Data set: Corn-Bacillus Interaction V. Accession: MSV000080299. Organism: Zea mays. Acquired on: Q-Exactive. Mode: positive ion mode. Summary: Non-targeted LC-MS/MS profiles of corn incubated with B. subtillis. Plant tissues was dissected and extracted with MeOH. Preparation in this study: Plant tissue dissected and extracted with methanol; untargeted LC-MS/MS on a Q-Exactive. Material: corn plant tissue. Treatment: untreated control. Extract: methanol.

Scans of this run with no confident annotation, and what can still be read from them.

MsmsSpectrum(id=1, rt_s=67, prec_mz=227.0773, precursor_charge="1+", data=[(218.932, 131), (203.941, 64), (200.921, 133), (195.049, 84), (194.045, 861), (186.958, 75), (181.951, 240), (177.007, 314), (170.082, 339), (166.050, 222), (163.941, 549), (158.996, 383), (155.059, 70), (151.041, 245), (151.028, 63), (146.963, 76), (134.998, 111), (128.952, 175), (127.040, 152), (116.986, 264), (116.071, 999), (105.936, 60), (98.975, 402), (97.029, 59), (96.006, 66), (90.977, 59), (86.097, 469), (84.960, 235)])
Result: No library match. Formula: undetermined. Fragments with one fitting formula: 116.071 C5H10NO2+.

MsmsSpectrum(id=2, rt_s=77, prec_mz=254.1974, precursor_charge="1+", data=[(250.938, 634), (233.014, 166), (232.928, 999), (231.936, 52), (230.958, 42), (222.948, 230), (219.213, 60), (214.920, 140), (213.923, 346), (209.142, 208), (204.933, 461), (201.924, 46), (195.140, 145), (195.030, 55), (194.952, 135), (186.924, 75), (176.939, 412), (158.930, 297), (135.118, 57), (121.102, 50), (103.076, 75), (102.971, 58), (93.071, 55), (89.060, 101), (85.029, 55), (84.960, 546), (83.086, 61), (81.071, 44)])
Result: Best ion formula, uncertain: C11H28NO5+. This scan alone may not settle the call. Some main peaks are unassigned, so the spectrum may be mixed.

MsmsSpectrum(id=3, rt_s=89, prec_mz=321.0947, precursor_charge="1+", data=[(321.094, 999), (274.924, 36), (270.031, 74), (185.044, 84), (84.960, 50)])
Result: Composition C14H18NaO7+; not identified further. Another ion of the same compound would help confirm this.

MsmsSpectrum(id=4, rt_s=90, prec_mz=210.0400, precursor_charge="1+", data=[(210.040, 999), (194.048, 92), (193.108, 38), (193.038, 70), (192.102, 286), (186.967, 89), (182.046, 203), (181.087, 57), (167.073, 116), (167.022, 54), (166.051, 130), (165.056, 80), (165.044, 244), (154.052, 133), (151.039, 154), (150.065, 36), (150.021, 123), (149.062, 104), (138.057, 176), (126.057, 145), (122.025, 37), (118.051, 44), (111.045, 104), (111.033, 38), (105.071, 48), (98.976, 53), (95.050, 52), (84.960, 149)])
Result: Composition C9H8NO5+; not identified further. This scan alone may not settle the call.

MsmsSpectrum(id=5, rt_s=105, prec_mz=369.0798, precursor_charge="1+", data=[(369.079, 959, "C14H18NaO10+ (precursor)"), (341.061, 199), (325.089, 351, "C13H18NaO8+ loss of CO2"), (323.050, 179), (274.128, 540), (257.125, 155), (256.118, 376), (237.028, 431), (219.017, 387), (209.079, 636, "C9H14NaO4+ loss of C5H4O6"), (208.069, 199), (207.067, 999, "C11H11O4+ loss of C3H7NaO6"), (197.015, 196), (187.062, 136), (177.055, 940, "C10H9O3+ loss of C4H9NaO7"), (147.044, 311, "C9H7O2+"), (145.052, 211), (145.029, 408, "C9H5O2+"), (130.086, 748), (128.071, 531), (127.039, 467, "C6H7O3+"), (124.088, 257), (110.061, 173), (109.029, 300, "C6H5O2+"), (105.019, 168, "C3H5O4+"), (97.029, 187, "C5H5O2+"), (85.029, 302, "C4H5O2+"), (81.034, 223, "C5H5O+")])
Result: Likely formula C14H18O10 ([M+Na]+, ion C14H18NaO10+). Another ion of the same compound would help confirm this.

MsmsSpectrum(id=6, rt_s=115, prec_mz=598.1765, precursor_charge="1+", data=[(583.137, 53), (447.353, 51), (437.132, 52), (436.133, 229), (436.075, 45), (418.116, 83, "C20H20NO9+ loss of C6H12O6"), (400.101, 41, "C20H18NO8+ loss of C6H14O7"), (391.007, 36), (375.129, 41, "C16H23O10+"), (373.189, 65), (373.147, 53), (268.085, 77), (250.072, 102, "C12H12NO5+"), (226.074, 406), (196.063, 422), (194.045, 250, "C9H8NO4+"), (178.050, 999, "C9H8NO3+"), (177.057, 61), (166.050, 894, "C8H8NO3+"), (152.043, 67), (151.039, 920, "C8H7O3+"), (147.045, 42, "C9H7O2+"), (138.055, 237), (124.041, 218), (110.061, 51), (106.030, 153), (85.029, 56, "C4H5O2+")])
Result: Best ion formula, uncertain: C26H32NO15+.

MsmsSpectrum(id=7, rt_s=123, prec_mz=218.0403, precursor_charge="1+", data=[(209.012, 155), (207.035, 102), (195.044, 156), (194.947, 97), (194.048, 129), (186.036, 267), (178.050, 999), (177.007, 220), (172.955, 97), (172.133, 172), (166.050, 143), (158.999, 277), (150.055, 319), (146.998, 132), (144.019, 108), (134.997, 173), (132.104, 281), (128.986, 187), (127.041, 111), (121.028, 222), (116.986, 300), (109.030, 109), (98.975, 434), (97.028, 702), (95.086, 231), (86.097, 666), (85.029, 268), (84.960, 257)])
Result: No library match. Formula: undetermined.

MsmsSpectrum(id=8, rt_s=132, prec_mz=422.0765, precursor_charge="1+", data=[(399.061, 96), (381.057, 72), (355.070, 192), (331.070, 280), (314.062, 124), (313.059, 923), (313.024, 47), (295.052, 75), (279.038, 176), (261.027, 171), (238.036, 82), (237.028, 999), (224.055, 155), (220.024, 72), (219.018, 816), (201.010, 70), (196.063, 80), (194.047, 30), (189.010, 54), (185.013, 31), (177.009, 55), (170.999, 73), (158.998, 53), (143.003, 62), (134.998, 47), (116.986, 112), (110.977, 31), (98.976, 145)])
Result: Reads as metal adduct ion.

MsmsSpectrum(id=9, rt_s=136, prec_mz=444.1501, precursor_charge="1+", data=[(281.140, 138, "C15H21O5+ loss of C4H5NO6"), (273.099, 87, "C12H17O7+ loss of C7H9NO4"), (261.080, 141, "C7H17O10+ loss of C12H9NO"), (257.070, 125), (240.062, 119, "C11H12O6+•"), (239.055, 857, "C11H11O6+"), (178.050, 502, "C9H8NO3+"), (177.115, 147, "C11H15NO+•"), (171.067, 168, "C11H9NO+•"), (147.067, 152), (145.050, 345, "C6H9O4+"), (133.086, 364, "C6H13O3+"), (129.056, 127), (127.039, 659, "C6H7O3+"), (121.030, 61, "C7H5O2+"), (114.028, 66), (113.023, 999, "C5H5O3+"), (111.045, 69, "C6H7O2+"), (109.028, 614, "C6H5O2+"), (108.045, 109), (101.061, 165), (99.045, 168, "C5H7O2+"), (97.029, 344, "C5H5O2+"), (95.014, 351, "C5H3O2+"), (89.060, 448, "C4H9O2+"), (86.097, 156), (85.028, 395, "C4H5O2+"), (81.034, 283, "C5H5O+")])
Result: Best ion formula, uncertain: C19H26NO11+.

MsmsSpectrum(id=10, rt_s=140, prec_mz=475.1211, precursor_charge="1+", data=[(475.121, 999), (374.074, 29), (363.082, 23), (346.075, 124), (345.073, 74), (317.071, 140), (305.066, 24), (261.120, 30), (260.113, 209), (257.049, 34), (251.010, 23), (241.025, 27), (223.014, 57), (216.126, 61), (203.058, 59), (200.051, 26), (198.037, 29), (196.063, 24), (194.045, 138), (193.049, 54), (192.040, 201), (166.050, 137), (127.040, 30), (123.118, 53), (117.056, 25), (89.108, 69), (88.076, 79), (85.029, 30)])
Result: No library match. Formula: undetermined. Fragments with one fitting formula: 117.056 C5H9O3+, 89.108 C4H13N2+, 88.076 C4H10NO+, 85.029 C4H5O2+.

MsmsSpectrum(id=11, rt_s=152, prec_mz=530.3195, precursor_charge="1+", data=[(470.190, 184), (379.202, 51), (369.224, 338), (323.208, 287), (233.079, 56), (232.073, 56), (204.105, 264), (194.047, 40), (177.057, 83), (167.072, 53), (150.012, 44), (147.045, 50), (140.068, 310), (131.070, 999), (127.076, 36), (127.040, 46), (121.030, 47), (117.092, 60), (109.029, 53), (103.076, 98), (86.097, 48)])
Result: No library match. Formula: undetermined. Fragments with one fitting formula: 109.029 C6H5O2+, 103.076 C5H11O2+.

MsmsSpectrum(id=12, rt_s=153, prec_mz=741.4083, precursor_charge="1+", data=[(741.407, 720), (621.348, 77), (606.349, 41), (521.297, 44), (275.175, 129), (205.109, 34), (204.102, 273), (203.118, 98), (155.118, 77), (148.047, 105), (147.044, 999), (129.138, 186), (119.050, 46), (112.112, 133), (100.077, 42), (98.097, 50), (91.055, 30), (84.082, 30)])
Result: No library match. Formula: undetermined. Fragments with one fitting formula: 129.138 C7H17N2+, 112.112 C7H14N+, 98.097 C6H12N+.

MsmsSpectrum(id=13, rt_s=159, prec_mz=471.1842, precursor_charge="1+", data=[(447.350, 112), (345.135, 45, "C19H21O6+ loss of C3H10O5"), (311.185, 56, "C17H27O5+ loss of C5H4O6"), (311.153, 36), (310.175, 72), (309.166, 376), (289.092, 36), (281.120, 38), (271.085, 49), (249.096, 36), (237.030, 42), (221.100, 46), (175.076, 92, "C11H11O2+"), (165.092, 50), (163.060, 385, "C6H11O5+"), (147.080, 389, "C10H11O+"), (147.045, 36), (145.050, 500, "C6H9O4+"), (140.069, 47), (127.039, 999, "C6H7O3+"), (120.082, 38), (109.029, 150, "C6H5O2+"), (107.050, 159), (103.039, 820, "C4H7O3+"), (99.045, 64, "C5H7O2+"), (97.029, 204, "C5H5O2+"), (85.029, 614, "C4H5O2+"), (81.034, 48, "C5H5O+")])
Result: Best ion formula, uncertain: C22H31O11+.

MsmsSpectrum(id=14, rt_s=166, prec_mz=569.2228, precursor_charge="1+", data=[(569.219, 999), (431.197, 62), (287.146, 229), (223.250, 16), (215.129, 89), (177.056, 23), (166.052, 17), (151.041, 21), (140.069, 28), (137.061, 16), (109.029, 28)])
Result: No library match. Formula: undetermined. Fragments with one fitting formula: 137.061 C8H9O2+, 109.029 C6H5O2+.

MsmsSpectrum(id=15, rt_s=174, prec_mz=539.1462, precursor_charge="1+", data=[(500.055, 25), (443.687, 26), (426.840, 23), (377.197, 28), (298.027, 27), (290.808, 26), (224.924, 24), (195.051, 150), (194.045, 999, "C9H8NO4+"), (184.061, 60, "C8H10NO4+"), (182.056, 123), (181.052, 454, "C12H7NO+•"), (167.056, 109), (166.050, 797, "C8H8NO3+"), (159.032, 28), (145.051, 28), (140.070, 40, "C7H10NO2+"), (140.048, 27), (138.057, 304), (127.040, 36), (121.102, 21), (121.029, 61, "C7H5O2+"), (110.061, 72, "C6H8NO+"), (109.029, 90, "C6H5O2+"), (97.029, 88, "C5H5O2+"), (95.050, 21), (85.029, 32)])
Result: Best ion formula, uncertain: C23H27N2O13+.
